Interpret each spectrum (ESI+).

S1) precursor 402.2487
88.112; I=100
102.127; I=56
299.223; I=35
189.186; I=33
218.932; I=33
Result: Best ion formula, uncertain: C20H36NO7+. Another ion of the same compound would help confirm this. Confidence 0.74. The spectrum may be mixed. RT 6.8 min. CE 30.
Peak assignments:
m/z 88.112 C5H14N+
m/z 102.127 C6H16N+

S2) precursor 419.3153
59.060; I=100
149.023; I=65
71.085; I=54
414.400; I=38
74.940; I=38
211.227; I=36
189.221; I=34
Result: Ion formula C26H43O4+; adduct and structure open. A better scan would help confirm this. Much of the strong signal is not assigned to this ion. The spectrum may be mixed. RT 6.8 min. CE 30.

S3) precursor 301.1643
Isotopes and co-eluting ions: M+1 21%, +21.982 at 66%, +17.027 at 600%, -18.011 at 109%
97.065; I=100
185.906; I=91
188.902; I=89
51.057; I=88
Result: Best ion formula, uncertain: C15H25O6+. Another ion of the same compound would help confirm this. Much of the strong signal is not assigned to this ion. RT 6.8 min. CE 30.

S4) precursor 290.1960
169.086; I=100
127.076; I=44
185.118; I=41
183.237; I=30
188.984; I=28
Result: Best ion formula, uncertain: C14H28NO5+. A better scan would help confirm this. Much of the strong signal is not assigned to this ion. The spectrum may be mixed. RT 6.8 min. CE 30.

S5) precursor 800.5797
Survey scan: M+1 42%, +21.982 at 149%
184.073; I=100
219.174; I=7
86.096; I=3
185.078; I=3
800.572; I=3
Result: Best ion formula, uncertain: C44H83NO9P+. Class: Glycerophospholipids. Confidence 0.88. RT 6.9 min. CE 30.
Peak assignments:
m/z 184.073 C5H15NO4P+
m/z 219.174 C15H23O+
m/z 800.572 C44H83NO9P+ (precursor)

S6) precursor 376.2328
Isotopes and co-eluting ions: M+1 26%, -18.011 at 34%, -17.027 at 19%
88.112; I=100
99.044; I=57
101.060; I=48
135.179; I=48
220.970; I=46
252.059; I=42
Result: Best ion formula, uncertain: C18H34NO7+. A better scan would help confirm this. Confidence 0.86. RT 6.9 min. CE 30.
Peak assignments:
m/z 88.112 C5H14N+
m/z 99.044 C5H7O2+
m/z 101.060 C5H9O2+

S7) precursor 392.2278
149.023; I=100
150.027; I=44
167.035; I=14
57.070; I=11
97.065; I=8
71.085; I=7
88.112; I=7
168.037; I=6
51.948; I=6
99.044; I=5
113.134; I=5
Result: Best ion formula, uncertain: C18H34NO8+. This spectrum alone may not be enough to confirm it. Confidence 0.73. The spectrum may be mixed. RT 6.9 min. CE 30.
Peak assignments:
m/z 57.070 C4H9+
m/z 71.085 C5H11+
m/z 97.065 C6H9O+
m/z 99.044 C5H7O2+
m/z 149.023 C8H5O3+

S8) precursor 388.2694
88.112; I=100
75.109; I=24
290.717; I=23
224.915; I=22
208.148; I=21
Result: By mass alone: 88.112 C5H14N+. Candidate ion formulas, none certain: C20H38NO6+, score 0.10. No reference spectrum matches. The spectrum may be mixed. RT 6.9 min. CE 30.

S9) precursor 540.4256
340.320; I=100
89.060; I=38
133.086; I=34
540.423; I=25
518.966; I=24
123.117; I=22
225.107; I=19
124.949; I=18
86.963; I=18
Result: Best ion formula, uncertain: C31H58NO6+. Confidence 0.61. The spectrum may be mixed. RT 6.9 min. CE 30.
Peak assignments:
m/z 123.117 C9H15+
m/z 340.320 C21H42NO2+
m/z 540.423 C31H58NO6+ (precursor)

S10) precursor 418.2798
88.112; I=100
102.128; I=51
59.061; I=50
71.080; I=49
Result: Best ion formula, uncertain: C21H40NO7+. A better scan would help confirm this. Confidence 0.89. The spectrum may be mixed. RT 6.9 min. CE 30.
Peak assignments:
m/z 88.112 C5H14N+
m/z 102.128 C6H16N+

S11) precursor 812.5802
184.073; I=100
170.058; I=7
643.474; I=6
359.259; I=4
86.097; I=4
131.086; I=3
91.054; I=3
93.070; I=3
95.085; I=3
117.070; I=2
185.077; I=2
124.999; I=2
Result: Best ion formula, uncertain: C45H83NO9P+. The spectrum may be mixed. RT 6.9 min. CE 30.
Peak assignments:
m/z 170.058 C4H13NO4P+
m/z 184.073 C5H15NO4P+

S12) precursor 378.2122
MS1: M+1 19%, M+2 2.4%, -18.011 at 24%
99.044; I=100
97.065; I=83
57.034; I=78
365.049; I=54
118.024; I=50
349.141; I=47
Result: Likely formula C17H28O8 ([M+NH4]+, ion C17H32NO8+). A better scan would help confirm this. Confidence 0.86. RT 6.9 min. CE 30.
Peak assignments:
m/z 57.034 C3H5O+
m/z 97.065 C6H9O+
m/z 99.044 C5H7O2+
Possible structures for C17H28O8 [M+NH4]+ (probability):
C(OCC(COCC1CO1)(COCC1CO1)COCC1CO1)C1CO1 (0.34)
CCC(=O)OCC(COC(=O)CC)(COC(=O)CC)COC(=O)CC (0.05)
none of these (0.61)

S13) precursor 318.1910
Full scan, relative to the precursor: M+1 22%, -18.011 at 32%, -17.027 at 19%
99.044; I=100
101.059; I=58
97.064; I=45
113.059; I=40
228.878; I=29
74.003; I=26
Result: Best ion formula, uncertain: C15H28NO6+. Confidence 0.89. RT 6.9 min. CE 30.
Peak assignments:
m/z 97.064 C6H9O+
m/z 99.044 C5H7O2+
m/z 101.059 C5H9O2+
m/z 113.059 C6H9O2+

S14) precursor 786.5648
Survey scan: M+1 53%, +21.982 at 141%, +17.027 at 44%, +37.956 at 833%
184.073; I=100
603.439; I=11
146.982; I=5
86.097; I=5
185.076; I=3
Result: Best ion formula, uncertain: C43H81NO9P+. RT 6.9 min. CE 30.
Peak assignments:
m/z 86.097 C5H12N+
m/z 184.073 C5H15NO4P+

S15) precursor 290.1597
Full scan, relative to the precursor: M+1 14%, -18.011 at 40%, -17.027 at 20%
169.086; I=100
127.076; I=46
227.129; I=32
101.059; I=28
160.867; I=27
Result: Best ion formula, uncertain: C13H24NO6+. Confidence 0.85. RT 6.9 min. CE 30.
Peak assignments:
m/z 101.059 C5H9O2+
m/z 127.076 C7H11O2+
m/z 169.086 C9H13O3+
Possible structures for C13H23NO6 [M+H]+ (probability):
diethyl 2-[(2S)-4-methyl-1-nitropentan-2-yl]propanedioate, CCOC(=O)C(C(=O)OCC)C(CC(C)C)C[N+](=O)[O-] (0.18)
none of these (0.82)

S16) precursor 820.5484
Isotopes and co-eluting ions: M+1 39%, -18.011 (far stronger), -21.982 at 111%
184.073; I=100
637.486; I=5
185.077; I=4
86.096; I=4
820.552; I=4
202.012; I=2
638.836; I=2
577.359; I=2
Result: Likely the lipid PC 38:7;O (C46H78NO9P, [M+H]+). Confidence 0.88. RT 6.9 min. CE 30.
Peak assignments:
m/z 184.073 C5H15NO4P+
m/z 820.552 C46H79NO9P+ (precursor)

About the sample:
Organism or sample type: Caenorhabditis elegans
MS platform: Thermo Orbitrap ID-X Tribrid
Study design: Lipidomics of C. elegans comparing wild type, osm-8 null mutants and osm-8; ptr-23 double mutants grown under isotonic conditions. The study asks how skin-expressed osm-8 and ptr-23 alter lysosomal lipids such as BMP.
This injection: medium: NGM plates with OP50, 51 mM NaCl; genotype: osm-8(dr170) ptr-23(dr180) double mutant; method: positive mode lipidomics, C18; time: day 1 adult; material: whole worms (day 1 adults)
Project: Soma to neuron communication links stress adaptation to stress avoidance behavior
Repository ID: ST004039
